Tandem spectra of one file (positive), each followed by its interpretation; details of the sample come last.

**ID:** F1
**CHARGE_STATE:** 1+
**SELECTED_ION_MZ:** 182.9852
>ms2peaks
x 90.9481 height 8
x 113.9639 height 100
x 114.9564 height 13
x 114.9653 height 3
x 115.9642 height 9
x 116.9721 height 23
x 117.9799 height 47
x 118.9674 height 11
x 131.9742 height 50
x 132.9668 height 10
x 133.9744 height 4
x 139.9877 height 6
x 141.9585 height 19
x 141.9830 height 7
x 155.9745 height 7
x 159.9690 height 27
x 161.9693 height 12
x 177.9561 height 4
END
Likely inorganic or metal-containing ion. tR 7.8 min.

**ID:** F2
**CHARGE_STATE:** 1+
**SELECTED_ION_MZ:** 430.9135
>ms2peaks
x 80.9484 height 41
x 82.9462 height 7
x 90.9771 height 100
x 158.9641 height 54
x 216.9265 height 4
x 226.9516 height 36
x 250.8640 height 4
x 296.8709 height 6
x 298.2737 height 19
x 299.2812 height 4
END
Likely inorganic or metal-containing ion. tR 7.8 min.

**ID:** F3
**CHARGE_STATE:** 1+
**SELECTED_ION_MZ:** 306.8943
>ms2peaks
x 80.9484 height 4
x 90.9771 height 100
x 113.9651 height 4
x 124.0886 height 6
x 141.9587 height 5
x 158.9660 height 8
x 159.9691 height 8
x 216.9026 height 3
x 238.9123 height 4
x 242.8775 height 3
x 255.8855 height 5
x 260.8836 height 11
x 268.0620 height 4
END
Likely inorganic or metal-containing ion. tR 7.8 min.

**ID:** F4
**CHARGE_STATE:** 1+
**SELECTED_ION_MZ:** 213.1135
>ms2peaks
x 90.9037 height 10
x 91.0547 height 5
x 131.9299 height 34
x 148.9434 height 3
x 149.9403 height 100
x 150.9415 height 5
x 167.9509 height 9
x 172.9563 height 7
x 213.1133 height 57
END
Likely inorganic or metal-containing ion. tR 7.8 min.

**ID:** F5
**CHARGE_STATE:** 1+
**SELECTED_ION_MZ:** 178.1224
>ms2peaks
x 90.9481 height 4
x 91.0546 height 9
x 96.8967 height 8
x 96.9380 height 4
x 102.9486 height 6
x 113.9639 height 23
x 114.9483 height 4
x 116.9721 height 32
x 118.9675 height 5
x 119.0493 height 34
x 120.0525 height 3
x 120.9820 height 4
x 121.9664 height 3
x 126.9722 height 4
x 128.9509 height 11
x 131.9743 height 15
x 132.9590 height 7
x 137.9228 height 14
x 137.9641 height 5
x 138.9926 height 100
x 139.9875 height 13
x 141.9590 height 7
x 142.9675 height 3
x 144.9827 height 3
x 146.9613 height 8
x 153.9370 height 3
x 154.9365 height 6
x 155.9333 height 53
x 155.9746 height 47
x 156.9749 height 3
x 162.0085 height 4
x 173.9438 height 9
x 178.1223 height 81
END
Best ion formula, uncertain: C11H16NO+. Some main peaks are unassigned, so the spectrum may be mixed. tR 7.8 min.

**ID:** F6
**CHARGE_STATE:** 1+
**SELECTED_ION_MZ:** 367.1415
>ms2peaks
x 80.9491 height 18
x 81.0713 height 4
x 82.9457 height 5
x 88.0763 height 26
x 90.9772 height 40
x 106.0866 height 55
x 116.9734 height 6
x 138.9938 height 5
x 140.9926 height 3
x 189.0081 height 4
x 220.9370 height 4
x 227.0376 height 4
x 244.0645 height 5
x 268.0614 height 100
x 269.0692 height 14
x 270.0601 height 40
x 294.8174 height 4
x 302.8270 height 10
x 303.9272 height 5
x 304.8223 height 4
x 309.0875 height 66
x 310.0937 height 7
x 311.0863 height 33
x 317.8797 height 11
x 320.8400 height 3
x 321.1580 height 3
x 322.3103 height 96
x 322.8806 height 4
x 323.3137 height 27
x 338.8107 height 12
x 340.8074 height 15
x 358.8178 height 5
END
Small ions: 106.0866 C4H12NO2+, 88.0763 C4H10NO+. tR 7.8 min.

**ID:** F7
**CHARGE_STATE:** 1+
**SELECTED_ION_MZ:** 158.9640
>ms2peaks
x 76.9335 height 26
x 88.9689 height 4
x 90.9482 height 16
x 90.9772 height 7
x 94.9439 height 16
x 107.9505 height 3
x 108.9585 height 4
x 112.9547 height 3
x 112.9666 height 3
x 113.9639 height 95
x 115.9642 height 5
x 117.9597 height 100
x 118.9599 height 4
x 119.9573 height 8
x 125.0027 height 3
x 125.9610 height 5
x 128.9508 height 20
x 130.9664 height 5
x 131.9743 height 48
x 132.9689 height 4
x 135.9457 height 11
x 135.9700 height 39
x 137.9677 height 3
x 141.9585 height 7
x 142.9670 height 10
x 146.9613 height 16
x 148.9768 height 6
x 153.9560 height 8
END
Likely inorganic or metal-containing ion. tR 7.8 min.

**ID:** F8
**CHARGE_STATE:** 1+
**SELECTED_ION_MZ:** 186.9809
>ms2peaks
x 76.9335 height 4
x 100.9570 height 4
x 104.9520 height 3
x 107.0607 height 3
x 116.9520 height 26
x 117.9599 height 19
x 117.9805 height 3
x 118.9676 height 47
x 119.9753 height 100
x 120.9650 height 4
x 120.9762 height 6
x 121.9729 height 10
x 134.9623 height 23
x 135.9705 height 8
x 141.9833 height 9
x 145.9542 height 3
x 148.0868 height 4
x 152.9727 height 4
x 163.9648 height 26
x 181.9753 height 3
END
Likely inorganic or metal-containing ion. tR 7.8 min.

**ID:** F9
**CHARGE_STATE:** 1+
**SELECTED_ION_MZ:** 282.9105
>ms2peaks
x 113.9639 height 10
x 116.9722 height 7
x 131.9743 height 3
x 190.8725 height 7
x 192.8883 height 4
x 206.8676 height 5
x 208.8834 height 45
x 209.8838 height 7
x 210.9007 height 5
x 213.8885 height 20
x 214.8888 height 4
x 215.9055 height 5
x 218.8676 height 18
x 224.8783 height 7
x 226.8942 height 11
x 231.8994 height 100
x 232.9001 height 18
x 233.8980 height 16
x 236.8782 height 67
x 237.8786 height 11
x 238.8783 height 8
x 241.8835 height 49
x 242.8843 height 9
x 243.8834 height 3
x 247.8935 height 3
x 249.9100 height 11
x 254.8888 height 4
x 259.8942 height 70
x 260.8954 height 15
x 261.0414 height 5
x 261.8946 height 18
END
Likely inorganic or metal-containing ion. tR 7.8 min.

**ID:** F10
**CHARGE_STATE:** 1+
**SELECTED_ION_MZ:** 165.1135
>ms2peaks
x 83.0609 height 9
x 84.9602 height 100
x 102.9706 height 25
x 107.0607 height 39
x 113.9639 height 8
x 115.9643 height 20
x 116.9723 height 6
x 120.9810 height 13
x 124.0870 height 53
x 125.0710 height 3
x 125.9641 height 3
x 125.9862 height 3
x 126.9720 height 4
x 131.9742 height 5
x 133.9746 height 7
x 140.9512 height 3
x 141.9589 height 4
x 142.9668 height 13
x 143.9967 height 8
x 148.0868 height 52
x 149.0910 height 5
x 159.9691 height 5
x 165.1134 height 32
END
Best ion formula, uncertain: C8H13N4+. tR 7.8 min.

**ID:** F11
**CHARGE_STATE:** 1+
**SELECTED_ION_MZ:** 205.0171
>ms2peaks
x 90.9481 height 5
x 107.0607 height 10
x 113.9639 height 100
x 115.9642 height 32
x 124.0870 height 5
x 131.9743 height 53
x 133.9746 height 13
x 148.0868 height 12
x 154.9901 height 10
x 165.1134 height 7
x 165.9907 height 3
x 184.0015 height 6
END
Probably not a sample metabolite as such: iron adduct ion, FeC7H9N4+. tR 7.8 min.

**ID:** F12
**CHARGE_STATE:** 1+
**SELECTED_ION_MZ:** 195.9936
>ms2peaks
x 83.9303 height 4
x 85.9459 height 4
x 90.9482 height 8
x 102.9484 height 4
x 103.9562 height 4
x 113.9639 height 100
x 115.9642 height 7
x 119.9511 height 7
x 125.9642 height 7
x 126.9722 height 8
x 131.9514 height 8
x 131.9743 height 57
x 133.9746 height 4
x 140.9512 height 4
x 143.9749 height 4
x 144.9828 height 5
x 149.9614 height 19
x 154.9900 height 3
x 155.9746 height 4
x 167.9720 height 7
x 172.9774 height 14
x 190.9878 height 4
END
Likely inorganic or metal-containing ion. tR 7.8 min.

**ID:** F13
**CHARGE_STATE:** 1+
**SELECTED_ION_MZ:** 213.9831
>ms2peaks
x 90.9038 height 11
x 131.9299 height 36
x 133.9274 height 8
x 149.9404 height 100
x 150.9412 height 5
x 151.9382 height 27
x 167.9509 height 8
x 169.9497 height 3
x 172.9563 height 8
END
Likely inorganic or metal-containing ion. tR 7.8 min.

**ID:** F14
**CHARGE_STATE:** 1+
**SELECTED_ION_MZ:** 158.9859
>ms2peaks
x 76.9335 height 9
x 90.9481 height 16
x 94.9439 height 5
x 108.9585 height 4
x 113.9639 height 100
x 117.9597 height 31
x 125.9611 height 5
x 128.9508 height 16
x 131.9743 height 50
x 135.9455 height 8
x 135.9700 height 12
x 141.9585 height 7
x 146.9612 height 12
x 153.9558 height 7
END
Likely inorganic or metal-containing ion. tR 7.8 min.

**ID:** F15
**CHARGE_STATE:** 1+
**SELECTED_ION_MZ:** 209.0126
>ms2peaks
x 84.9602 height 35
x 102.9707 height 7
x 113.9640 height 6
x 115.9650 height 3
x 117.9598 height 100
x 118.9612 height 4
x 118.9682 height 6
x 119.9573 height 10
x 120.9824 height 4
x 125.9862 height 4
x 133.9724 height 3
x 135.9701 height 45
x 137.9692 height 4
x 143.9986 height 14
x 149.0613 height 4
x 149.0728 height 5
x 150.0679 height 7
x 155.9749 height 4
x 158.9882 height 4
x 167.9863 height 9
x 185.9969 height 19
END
Likely inorganic or metal-containing ion. tR 7.8 min.

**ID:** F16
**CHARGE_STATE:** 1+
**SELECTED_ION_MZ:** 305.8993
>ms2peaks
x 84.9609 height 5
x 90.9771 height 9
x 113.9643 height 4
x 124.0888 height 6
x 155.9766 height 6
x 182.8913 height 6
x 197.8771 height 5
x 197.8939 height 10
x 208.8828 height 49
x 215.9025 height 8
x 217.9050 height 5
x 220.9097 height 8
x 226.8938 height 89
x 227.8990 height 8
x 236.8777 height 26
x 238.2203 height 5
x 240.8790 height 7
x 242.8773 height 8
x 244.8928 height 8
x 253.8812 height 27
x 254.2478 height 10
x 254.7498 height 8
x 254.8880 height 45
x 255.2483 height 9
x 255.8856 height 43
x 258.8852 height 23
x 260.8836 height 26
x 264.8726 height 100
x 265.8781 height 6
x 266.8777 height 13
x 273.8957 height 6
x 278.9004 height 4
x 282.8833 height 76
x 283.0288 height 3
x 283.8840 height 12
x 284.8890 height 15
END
Likely inorganic or metal-containing ion. tR 7.8 min.

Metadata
Listed for the study as a whole: Homo sapiens, environmental samples
Acquired on: Orbitrap (Q-Exactive)
Study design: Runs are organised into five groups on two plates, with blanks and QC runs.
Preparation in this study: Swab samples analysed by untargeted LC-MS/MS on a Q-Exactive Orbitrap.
Sample: material: swab
